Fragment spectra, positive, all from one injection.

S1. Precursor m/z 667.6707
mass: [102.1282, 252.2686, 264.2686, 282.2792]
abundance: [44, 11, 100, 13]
assignment: ["C6H16N+", "C17H34N+", "C18H34N+", "C18H36NO+"]
Assignment: A weak lead: Cer 42:1;O2, C42H83NO3, [M+NH4]+. (p = 0.55). Retention time: 21.8 min. Energy setting: 30.

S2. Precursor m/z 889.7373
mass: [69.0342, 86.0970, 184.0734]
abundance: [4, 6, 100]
assignment: ["C4H5O+", "C5H12N+", "C5H15NO4P+"]
Assignment: Ion C50H102N2O8P+, likely [M+NH4]+ of C50H98NO8P; structure open. This scan alone may not settle the call. (p = 0.81). Retention time: 21.8 min. Energy setting: 30.

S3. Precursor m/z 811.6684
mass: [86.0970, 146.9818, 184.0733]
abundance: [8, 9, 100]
assignment: ["C5H12N+", null, "C5H15NO4P+"]
Assignment: Likely the lipid SM 42:3;O2 (C47H91N2O6P, [M+H]+). (p = 0.76). Retention time: 21.8 min. Energy setting: 30.

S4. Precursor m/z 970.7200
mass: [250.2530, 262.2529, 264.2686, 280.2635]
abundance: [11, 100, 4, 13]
assignment: ["C17H32N+", "C18H32N+", "C18H34N+", "C18H34NO+"]
Assignment: A weak lead: Hex2Cer 42:3;O2, C54H99NO13, [M+H]+. (p = 0.71). Retention time: 21.8 min. Energy setting: 30.

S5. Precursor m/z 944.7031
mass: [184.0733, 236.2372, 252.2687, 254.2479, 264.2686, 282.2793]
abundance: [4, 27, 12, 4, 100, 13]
assignment: [null, "C16H30N+", "C17H34N+", "C16H32NO+", "C18H34N+", "C18H36NO+"]
Assignment: A weak lead: Hex2Cer 40:2;O2, C52H97NO13, [M+H]+. (p = 0.69). Retention time: 21.8 min. Energy setting: 30.

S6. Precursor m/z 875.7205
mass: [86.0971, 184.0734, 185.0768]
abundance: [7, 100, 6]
assignment: ["C5H12N+", "C5H15NO4P+", null]
Assignment: Ion C49H100N2O8P+, likely [M+NH4]+ of C49H96NO8P; structure open. (p = 0.74). Retention time: 21.8 min. Energy setting: 30.

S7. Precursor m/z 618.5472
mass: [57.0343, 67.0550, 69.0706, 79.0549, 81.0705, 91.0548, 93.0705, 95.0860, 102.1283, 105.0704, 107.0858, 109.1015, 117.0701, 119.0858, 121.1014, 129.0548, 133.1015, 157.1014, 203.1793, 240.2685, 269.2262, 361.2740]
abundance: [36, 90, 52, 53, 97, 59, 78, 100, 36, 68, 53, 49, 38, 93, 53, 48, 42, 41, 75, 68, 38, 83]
assignment: ["C3H5O+", "C5H7+", "C5H9+", "C6H7+", "C6H9+", "C7H7+", "C7H9+", "C7H11+", null, "C8H9+", "C8H11+", "C8H13+", "C9H9+", "C9H11+", "C9H13+", "C6H9O3+", "C10H13+", "C12H13+", "C15H23+", "C16H34N+", "C20H29+", "C23H37O3+"]
Assignment: Tentative composition C39H72NO4+. (p = 0.77). Retention time: 21.9 min. Energy setting: 30.

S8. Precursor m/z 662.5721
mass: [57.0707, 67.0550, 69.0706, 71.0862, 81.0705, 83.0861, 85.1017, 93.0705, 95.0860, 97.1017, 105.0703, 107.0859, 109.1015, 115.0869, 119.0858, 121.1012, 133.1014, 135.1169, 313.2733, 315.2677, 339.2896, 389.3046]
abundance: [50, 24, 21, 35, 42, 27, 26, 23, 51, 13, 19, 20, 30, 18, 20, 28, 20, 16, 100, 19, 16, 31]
assignment: ["C4H9+", "C5H7+", "C5H9+", "C5H11+", "C6H9+", "C6H11+", "C6H13+", "C7H9+", "C7H11+", "C7H13+", "C8H9+", "C8H11+", "C8H13+", null, "C9H11+", "C9H13+", "C10H13+", "C10H15+", "C19H37O3+", "C22H35O+", "C21H39O3+", "C25H41O3+"]
Assignment: Tentative composition C41H76NO5+. Retention time: 22.0 min. Energy setting: 30.

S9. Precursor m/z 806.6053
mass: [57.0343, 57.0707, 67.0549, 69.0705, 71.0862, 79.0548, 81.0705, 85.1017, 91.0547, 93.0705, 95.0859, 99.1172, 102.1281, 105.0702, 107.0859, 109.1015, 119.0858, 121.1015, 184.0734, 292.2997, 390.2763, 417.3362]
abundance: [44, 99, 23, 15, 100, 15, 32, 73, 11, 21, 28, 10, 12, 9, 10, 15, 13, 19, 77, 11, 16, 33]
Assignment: Fragments with one fitting formula: 121.1015 C9H13+, 119.0858 C9H11+, 109.1015 C8H13+, 107.0859 C8H11+, 105.0702 C8H9+, 102.1281 C6H16N+, 99.1172 C7H15+, 95.0859 C7H11+, 93.0705 C7H9+, 91.0547 C7H7+, 85.1017 C6H13+, 81.0705 C6H9+, 79.0548 C6H7+, 71.0862 C5H11+, 69.0705 C5H9+, 67.0549 C5H7+, 57.0707 C4H9+, 57.0343 C3H5O+. No formula scored well. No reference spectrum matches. Retention time: 22.0 min. Energy setting: 30.

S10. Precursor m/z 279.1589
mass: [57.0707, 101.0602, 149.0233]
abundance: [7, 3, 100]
assignment: ["C4H9+", null, "C8H5O3+"]
Assignment: Ion C16H23O4+, likely [M+H]+ of C16H22O4; structure open. (p = 0.96). Retention time: 22.0 min. Energy setting: 30.
Candidates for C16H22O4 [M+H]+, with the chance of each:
- Dibutyl phthalate, CCCCOC(=O)c1ccccc1C(=O)OCCCC, p=0.30
- Diisobutyl phthalate, CC(C)COC(=O)c1ccccc1C(=O)OCC(C)C, p=0.07
- not listed, p=0.63

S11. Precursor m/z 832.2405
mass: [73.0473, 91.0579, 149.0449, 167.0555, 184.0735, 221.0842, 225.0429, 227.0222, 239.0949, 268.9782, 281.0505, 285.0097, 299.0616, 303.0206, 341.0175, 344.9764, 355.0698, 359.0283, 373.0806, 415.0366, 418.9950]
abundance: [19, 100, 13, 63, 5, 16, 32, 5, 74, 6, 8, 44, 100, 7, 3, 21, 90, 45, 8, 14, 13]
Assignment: Reads as siloxane background ion. (p = 0.95). Retention time: 22.1 min. Energy setting: 30.

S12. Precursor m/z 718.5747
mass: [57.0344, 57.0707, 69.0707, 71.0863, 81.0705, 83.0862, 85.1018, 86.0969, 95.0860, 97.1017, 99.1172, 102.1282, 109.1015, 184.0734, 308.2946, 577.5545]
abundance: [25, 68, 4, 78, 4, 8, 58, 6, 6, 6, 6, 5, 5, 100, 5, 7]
assignment: ["C3H5O+", "C4H9+", null, "C5H11+", "C6H9+", "C6H11+", "C6H13+", "C5H12N+", "C7H11+", "C7H13+", "C7H15+", "C6H16N+", "C8H13+", "C5H15NO4P+", "C20H38NO+", "C38H73O3+"]
Assignment: Tentative composition C40H81NO7P+. Class: Glycerophospholipids. (p = 0.80). Retention time: 22.1 min. Energy setting: 30.

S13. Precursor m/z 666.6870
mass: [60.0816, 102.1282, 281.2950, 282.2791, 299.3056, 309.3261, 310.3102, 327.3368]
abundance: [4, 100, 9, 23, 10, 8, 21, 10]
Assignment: Formula candidates: C42H88N3O2+ (100% of fragment height). Assuming C42H88N3O2+: fragment formulas: 327.3368 C20H43N2O+, 310.3102 C20H40NO+, 309.3261 C20H41N2+, 299.3056 C18H39N2O+, 282.2791 C18H36NO+, 281.2950 C18H37N2+, 102.1282 C6H16N+, 60.0816 C3H10N+. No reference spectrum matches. Retention time: 22.1 min. Energy setting: 30.

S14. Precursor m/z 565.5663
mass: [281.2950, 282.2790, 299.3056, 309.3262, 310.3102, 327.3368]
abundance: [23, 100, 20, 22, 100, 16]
assignment: ["C18H37N2+", "C18H36NO+", "C18H39N2O+", "C20H41N2+", "C20H40NO+", "C20H43N2O+"]
Assignment: Likely N-[2-(hexadecanoylamino)ethyl]octadecanamide, CCCCCCCCCCCCCCCCCC(=O)NCCNC(=O)CCCCCCCCCCCCCCC or a close isomer (C36H72N2O2, [M+H]+). Class: Fatty Acyls. (p = 0.73). Retention time: 22.1 min. Energy setting: 30.
Candidates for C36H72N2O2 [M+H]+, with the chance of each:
- N-[2-(hexadecanoylamino)ethyl]octadecanamide, CCCCCCCCCCCCCCCCCC(=O)NCCNC(=O)CCCCCCCCCCCCCCC, p=0.73
- not listed, p=0.27

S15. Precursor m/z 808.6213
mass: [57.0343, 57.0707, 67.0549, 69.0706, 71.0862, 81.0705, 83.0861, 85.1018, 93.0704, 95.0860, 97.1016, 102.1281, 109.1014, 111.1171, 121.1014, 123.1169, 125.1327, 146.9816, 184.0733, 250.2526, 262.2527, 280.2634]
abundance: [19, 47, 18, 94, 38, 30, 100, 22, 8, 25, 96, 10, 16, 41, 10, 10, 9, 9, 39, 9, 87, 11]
assignment: ["C3H5O+", "C4H9+", "C5H7+", "C5H9+", "C5H11+", "C6H9+", "C6H11+", "C6H13+", "C7H9+", "C7H11+", "C7H13+", "C6H16N+", "C8H13+", "C8H15+", "C9H13+", "C9H15+", "C9H17+", null, "C5H15NO4P+", "C17H32N+", "C18H32N+", "C18H34NO+"]
Assignment: Tentative composition C47H87NO7P+. This spectrum alone may not be enough to confirm it. (p = 0.66). Retention time: 22.2 min. Energy setting: 30.

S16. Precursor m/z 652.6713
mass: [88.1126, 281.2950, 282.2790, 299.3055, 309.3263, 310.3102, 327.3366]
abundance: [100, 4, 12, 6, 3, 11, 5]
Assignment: Fragments with one fitting formula: 88.1126 C5H14N+. Formula candidates: C41H86N3O2+ (100% of fragment height). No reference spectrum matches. Retention time: 22.2 min. Energy setting: 30.

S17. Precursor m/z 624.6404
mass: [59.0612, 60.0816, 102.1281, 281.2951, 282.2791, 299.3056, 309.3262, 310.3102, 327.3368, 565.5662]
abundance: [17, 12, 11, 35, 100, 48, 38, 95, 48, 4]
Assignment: Fragments with one fitting formula: 102.1281 C6H16N+, 60.0816 C3H10N+, 59.0612 C2H7N2+. Formula candidates: C39H82N3O2+ (99% of fragment height). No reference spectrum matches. Retention time: 22.2 min. Energy setting: 30.

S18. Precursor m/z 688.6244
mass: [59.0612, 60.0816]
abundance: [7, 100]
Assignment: Fragments with one fitting formula: 60.0816 C3H10N+, 59.0612 C2H7N2+. No formula scored well. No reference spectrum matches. Retention time: 22.2 min. Energy setting: 30.

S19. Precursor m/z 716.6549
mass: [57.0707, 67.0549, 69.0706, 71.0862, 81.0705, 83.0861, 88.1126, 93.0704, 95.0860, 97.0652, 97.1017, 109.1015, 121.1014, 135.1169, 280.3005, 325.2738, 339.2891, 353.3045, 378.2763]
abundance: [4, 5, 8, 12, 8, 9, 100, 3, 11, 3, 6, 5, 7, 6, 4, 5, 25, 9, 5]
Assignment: Formula candidates: C46H86NO4+ (97% of fragment height). Assuming C46H86NO4+: main product ions: 353.3045 C22H41O3+, 339.2891 C21H39O3+, 325.2738 C20H37O3+, 135.1169 C10H15+, 121.1014 C9H13+, 109.1015 C8H13+, 97.1017 C7H13+, 95.0860 C7H11+, 83.0861 C6H11+, 81.0705 C6H9+, 71.0862 C5H11+, 69.0706 C5H9+, 67.0549 C5H7+. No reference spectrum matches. Retention time: 22.3 min. Energy setting: 30.

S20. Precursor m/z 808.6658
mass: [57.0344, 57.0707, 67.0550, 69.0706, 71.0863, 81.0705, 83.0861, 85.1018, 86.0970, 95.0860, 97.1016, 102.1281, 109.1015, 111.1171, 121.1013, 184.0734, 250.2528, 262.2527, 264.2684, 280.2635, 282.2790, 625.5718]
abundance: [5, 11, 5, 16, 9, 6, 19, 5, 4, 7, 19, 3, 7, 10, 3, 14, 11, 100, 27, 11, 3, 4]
assignment: ["C3H5O+", "C4H9+", "C5H7+", "C5H9+", "C5H11+", "C6H9+", "C6H11+", "C6H13+", null, "C7H11+", "C7H13+", null, "C8H13+", "C8H15+", null, "C9H12O4+•", "C17H32N+", "C18H32N+", "C18H34N+", "C18H34NO+", null, null]
Assignment: A weak lead: HexCer 42:3;O2, C48H89NO8, [M+H]+. (p = 0.62). Retention time: 22.3 min. Energy setting: 30.

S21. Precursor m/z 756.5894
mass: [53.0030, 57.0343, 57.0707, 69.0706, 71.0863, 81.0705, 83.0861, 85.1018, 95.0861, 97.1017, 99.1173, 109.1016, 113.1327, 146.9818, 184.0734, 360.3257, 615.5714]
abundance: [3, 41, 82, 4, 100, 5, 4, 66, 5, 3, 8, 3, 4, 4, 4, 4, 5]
assignment: [null, "C3H5O+", "C4H9+", null, "C5H11+", "C6H9+", null, "C6H13+", "C7H11+", null, "C7H15+", null, "C8H17+", "C2H5NaO4P+", null, null, null]
Assignment: A weak lead: PC O-33:0, C41H84NO7P, [M+Na]+. This ion alone may not settle the call. (p = 0.54). Retention time: 22.3 min. Energy setting: 30.

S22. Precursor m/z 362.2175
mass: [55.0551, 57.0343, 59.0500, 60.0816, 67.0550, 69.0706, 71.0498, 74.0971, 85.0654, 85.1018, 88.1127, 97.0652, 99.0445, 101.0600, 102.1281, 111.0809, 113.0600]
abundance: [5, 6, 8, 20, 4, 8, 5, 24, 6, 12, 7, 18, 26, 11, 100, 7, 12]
assignment: ["C4H7+", "C3H5O+", "C3H7O+", null, "C5H7+", "C5H9+", "C4H7O+", null, "C5H9O+", "C6H13+", null, "C6H9O+", "C5H7O2+", "C5H9O2+", null, "C7H11O+", "C6H9O2+"]
Assignment: Tentative composition C17H32NO7+. (p = 0.88). Retention time: 22.3 min. Energy setting: 30.

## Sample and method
Sample origin: Homo sapiens
Mass spectrometer: Thermo Q Exactive Orbitrap
Preparation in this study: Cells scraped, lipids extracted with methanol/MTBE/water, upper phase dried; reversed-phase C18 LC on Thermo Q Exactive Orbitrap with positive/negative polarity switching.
Strain: MiaPaCa-2
Extract: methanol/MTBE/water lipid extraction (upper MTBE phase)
Material: pancreatic cancer cells
This injection: chromatography: Reversed phase; Cadenza CD-C18 HPLC column (3.0 μm) 2.0 mm i.d. x 150 mm length (Imtakt, CD025)
Study: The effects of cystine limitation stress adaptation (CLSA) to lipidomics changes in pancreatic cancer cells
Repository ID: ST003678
